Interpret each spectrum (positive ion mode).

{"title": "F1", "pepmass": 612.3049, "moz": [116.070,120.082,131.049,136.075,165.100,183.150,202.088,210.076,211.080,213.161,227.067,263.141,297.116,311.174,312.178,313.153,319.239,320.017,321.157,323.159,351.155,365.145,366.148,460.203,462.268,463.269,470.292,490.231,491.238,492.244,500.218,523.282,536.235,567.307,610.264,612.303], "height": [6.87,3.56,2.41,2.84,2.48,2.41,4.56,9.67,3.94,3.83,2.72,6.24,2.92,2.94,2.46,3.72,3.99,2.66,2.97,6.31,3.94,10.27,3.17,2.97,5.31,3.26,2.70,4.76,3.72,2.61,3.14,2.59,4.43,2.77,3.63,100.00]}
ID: Fragments with one fitting formula: 120.082 C8H10N+, 116.070 C5H10NO2+. Retention time: 4.2 min.

{"title": "F2", "pepmass": 403.2305, "moz": [241.163,273.165,331.209,332.212,333.214,353.239,388.284,403.230], "height": [1.10,3.44,100.00,17.35,2.05,1.13,1.63,58.20], "annotation": ["","","C15H32NaO6+ (loss of C3H4O2)","","","","","C18H36NaO8+ (precursor)"]}
ID: C18H36NaO8+; most likely C18H36O8 as [M+Na]+. No structure assigned. Confidence 0.85. Retention time: 4.2 min.
Structure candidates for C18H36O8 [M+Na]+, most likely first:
30% CC(O)COC(C)COC(C)COC(C)COC(C)COCCC(=O)O
12% CCC(C)COCCOCCOCCOCCOCCOCCC(=O)O
3% CC(O)COC(C)COC(C)COC(C)COC(C)COC(C)C(=O)O (in silico)
55% not listed

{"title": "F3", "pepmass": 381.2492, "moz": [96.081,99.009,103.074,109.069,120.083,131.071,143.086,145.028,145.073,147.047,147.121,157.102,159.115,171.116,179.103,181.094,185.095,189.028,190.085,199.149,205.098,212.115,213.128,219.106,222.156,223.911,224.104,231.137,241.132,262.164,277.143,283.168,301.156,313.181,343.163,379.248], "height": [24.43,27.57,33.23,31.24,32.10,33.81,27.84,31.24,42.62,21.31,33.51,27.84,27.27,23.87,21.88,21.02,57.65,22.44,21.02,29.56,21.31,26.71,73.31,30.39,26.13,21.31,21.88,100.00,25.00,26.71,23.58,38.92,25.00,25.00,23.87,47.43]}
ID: Fragments with one fitting formula: 157.102 C12H13+, 143.086 C11H11+, 99.009 C4H3O3+, 96.081 C6H10N+. Retention time: 4.3 min.

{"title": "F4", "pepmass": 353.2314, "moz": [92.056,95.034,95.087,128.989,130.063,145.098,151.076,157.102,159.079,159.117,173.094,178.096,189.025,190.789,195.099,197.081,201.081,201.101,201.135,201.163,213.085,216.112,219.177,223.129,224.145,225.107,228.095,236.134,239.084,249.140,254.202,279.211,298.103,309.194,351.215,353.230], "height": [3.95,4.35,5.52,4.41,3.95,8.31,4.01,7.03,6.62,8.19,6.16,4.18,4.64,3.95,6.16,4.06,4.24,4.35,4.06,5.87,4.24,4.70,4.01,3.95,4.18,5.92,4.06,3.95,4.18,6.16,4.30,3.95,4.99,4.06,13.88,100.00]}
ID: Best ion formula, uncertain: C20H33O5+. This scan alone may not settle the call. Retention time: 4.5 min.

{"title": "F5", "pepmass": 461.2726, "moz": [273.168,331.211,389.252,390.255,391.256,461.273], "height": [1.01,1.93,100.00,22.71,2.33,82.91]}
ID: C21H42NaO9+; most likely C21H42O9 as [M+Na]+. No structure assigned. Confidence 0.78. Retention time: 4.6 min.
Structure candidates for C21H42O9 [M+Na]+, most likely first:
24% CC(O)COC(C)COC(C)COC(C)COC(C)COC(C)COCCC(=O)O
11% CC(O)COC(C)COC(C)COC(C)COC(C)COC(C)COC(C)C(=O)O (in silico)
65% not listed

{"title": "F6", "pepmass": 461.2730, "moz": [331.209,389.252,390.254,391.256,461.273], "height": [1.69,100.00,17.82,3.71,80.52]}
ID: C21H42NaO9+; most likely C21H42O9 as [M+Na]+. No structure assigned. Confidence 0.78. Retention time: 4.6 min.
Structure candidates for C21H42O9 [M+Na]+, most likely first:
24% CC(O)COC(C)COC(C)COC(C)COC(C)COC(C)COCCC(=O)O
11% CC(O)COC(C)COC(C)COC(C)COC(C)COC(C)COC(C)C(=O)O (in silico)
65% not listed

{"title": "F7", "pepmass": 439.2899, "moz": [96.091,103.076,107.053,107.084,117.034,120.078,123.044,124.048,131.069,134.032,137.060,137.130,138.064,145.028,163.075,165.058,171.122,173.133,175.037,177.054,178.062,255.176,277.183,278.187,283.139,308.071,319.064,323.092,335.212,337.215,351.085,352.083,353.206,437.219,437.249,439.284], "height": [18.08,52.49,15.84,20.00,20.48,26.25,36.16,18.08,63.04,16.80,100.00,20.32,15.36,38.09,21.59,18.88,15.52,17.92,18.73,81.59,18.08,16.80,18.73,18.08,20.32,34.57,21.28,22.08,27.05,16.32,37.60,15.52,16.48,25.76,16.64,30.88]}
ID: Fragments with one fitting formula: 173.133 C13H17+, 103.076 C5H11O2+. Retention time: 4.7 min.

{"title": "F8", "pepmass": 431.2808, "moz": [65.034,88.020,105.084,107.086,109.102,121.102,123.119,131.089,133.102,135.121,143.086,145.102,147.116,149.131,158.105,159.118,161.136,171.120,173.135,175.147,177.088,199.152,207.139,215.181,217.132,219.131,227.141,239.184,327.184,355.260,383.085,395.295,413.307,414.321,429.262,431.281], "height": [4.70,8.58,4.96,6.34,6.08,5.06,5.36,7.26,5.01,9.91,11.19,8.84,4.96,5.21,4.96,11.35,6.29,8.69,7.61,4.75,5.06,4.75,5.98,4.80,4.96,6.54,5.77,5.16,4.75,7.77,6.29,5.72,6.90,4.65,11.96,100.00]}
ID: Best ion formula, uncertain: C26H39O5+. Retention time: 4.9 min.

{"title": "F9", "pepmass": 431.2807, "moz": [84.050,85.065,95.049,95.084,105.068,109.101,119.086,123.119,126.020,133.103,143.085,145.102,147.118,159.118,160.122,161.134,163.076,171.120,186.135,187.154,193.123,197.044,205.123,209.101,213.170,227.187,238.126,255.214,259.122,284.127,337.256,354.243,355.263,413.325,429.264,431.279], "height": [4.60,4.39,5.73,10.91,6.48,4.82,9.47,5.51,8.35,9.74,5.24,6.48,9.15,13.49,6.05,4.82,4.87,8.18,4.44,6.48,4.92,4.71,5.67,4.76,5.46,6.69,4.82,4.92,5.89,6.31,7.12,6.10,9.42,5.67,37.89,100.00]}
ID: Best ion formula, uncertain: C26H39O5+. Retention time: 4.9 min.

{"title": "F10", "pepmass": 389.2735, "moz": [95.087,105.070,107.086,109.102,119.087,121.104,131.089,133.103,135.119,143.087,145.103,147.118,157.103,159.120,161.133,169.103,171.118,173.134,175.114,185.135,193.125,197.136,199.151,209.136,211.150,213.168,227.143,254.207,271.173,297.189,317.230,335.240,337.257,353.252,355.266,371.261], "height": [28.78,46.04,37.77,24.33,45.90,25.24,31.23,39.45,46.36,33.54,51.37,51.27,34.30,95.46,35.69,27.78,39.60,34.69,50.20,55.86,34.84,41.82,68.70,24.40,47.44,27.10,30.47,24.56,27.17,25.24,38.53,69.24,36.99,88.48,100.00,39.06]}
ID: Neutral losses: 2 H2O to 353.252, 3 H2O to 335.240. Fragments with one fitting formula: 173.134 C13H17+, 171.118 C13H15+, 161.133 C12H17+, 147.118 C11H15+, 145.103 C11H13+, 143.087 C11H11+, 119.087 C9H11+, 109.102 C8H13+, 107.086 C8H11+, 105.070 C8H9+, 95.087 C7H11+. Tentative formulas, best first: C21H41O4S+ (86% of fragment height). Retention time: 5.0 min.

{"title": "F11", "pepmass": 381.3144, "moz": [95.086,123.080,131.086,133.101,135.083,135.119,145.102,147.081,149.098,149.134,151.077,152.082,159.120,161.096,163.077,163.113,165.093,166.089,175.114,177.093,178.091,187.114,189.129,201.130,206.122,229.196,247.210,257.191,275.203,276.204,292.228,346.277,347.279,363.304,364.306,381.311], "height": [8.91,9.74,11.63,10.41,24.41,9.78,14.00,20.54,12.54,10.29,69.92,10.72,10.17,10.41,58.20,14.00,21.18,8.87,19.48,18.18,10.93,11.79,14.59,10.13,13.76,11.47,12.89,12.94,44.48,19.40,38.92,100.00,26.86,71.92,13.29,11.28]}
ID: Best ion formula, uncertain: C22H41N2O3+. This scan alone may not settle the call. Retention time: 5.1 min.

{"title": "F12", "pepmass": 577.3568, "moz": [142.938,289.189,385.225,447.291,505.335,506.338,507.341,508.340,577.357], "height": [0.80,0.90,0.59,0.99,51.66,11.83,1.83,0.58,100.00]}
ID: Best ion formula, uncertain: C40H46N2Na+. Another ion of the same compound would help confirm this. Retention time: 5.4 min.

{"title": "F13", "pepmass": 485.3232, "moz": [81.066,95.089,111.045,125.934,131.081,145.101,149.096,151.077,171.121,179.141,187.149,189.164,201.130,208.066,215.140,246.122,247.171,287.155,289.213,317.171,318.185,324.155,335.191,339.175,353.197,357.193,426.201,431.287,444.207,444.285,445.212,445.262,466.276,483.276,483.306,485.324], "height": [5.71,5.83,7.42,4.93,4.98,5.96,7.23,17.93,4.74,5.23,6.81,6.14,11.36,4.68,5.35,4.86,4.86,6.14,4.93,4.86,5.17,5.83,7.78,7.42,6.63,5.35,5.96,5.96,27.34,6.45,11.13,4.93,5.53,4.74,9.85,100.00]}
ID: Best ion formula, uncertain: C30H45O5+. This spectrum alone may not be enough to confirm it. Retention time: 5.4 min.

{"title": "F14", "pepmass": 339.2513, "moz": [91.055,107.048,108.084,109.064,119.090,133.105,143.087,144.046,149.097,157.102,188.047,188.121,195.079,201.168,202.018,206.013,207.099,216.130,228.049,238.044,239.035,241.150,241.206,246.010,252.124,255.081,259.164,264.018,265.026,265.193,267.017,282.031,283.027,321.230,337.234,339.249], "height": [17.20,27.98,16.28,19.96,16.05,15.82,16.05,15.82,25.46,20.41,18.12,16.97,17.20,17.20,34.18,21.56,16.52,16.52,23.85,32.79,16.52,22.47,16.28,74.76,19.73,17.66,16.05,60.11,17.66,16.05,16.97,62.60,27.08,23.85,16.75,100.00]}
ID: Fragments with one fitting formula: 91.055 C7H7+. Retention time: 5.5 min.

{"title": "F15", "pepmass": 413.2664, "moz": [93.070,105.068,107.087,109.102,119.085,121.098,123.043,123.116,133.100,135.117,143.088,149.133,159.115,161.133,173.133,187.153,201.166,203.183,211.149,215.181,221.156,227.175,229.156,247.167,249.183,261.186,263.202,275.205,289.211,303.226,319.065,357.278,397.308,411.245,411.271,413.266], "height": [5.22,4.96,4.05,3.25,6.07,5.13,3.42,3.28,8.49,5.10,4.36,4.50,3.45,8.47,3.70,4.07,3.93,3.25,3.31,6.70,4.67,3.34,4.24,7.18,4.53,4.19,5.36,3.34,3.34,4.45,3.51,14.67,3.59,4.42,5.22,100.00], "annotation": ["C7H9+","","","C8H13+","C9H11+","","C5H8NaO2+","C9H15+","","C10H15+","","C11H17+","","C12H17+","C13H17+","","C15H21+","","C16H19+","C16H23+","","","C14H22NaO+","C14H24NaO2+","C14H26NaO2+","C17H25O2+","C17H27O2+","","","","","","","","","C24H38NaO4+ (precursor)"]}
ID: Best ion formula, uncertain: C24H38NaO4+. Confidence 0.83. Retention time: 5.5 min.

{"title": "F16", "pepmass": 373.2744, "moz": [91.054,95.086,105.070,109.100,119.085,121.101,127.076,131.088,133.102,135.117,143.085,145.102,147.116,149.133,151.110,159.119,160.119,161.131,171.120,173.132,187.148,199.147,201.166,213.166,215.178,227.177,247.168,309.257,319.244,335.218,339.267,353.200,355.262,357.279,358.286,371.210], "height": [35.18,33.33,41.72,36.74,59.57,48.02,33.86,39.38,63.23,57.47,32.28,85.55,38.06,52.25,44.36,34.38,31.76,83.98,32.28,48.29,30.98,100.00,83.98,38.33,40.16,35.96,37.28,65.33,33.59,32.81,51.71,47.78,44.87,61.67,31.76,48.56], "annotation": ["C7H7+","C7H11+","C8H9+","","C9H11+","C9H13+","C7H11O2+","","C10H13+","C10H15+","C11H11+","C11H13+","C11H15+","C11H17+","","","","","","C13H17+","C14H19+","C15H19+","C15H21+","C16H21+","C16H23+","","C16H23O2+","C23H33+ (loss of CH2O2 + H2O)","C24H31+ (loss of 3 H2O)","","","","C24H35O2+ (loss of H2O)","","",""]}
ID: Likely 12-Ketolithocholic acid, CC(CCC(=O)O)C1CCC2C3CCC4CC(O)CCC4(C)C3CC(=O)C12C or a close isomer (C24H38O4, [M+H-H2O]+). Confidence 0.82. Retention time: 5.7 min.
Structure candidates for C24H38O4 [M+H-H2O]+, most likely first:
28% 12-Ketolithocholic acid, CC(CCC(=O)O)C1CCC2C3CCC4CC(O)CCC4(C)C3CC(=O)C12C
7% 3a,7k-chenodeoxy-cholic-acid, CC(CCC(=O)O)C1CCC2C3C(=O)CC4CC(O)CCC4(C)C3CCC12C
5% 7beta-Hydroxy-12-oxo-5beta-cholan-24-oic Acid, CC(CCC(=O)O)C1CCC2C3C(O)CC4CCCCC4(C)C3CC(=O)C12C
5% 3beta-Hydroxy-11-oxo-5beta-cholan-24-oic Acid, CC(CCC(=O)O)C1CCC2C3CCC4CC(O)CCC4(C)C3C(=O)CC12C
55% not listed

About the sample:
Organism or sample type: Mus musculus
MS platform: maXis
Study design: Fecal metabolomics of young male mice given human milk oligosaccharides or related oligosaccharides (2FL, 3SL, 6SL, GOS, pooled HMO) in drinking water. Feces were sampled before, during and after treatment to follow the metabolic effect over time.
Treatment: drinking water only (control)
Time: day after treatment: d12
Material: feces
Treatment stage: Post-treatment
Method: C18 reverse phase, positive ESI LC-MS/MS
Tags: Metabolomics
Accession: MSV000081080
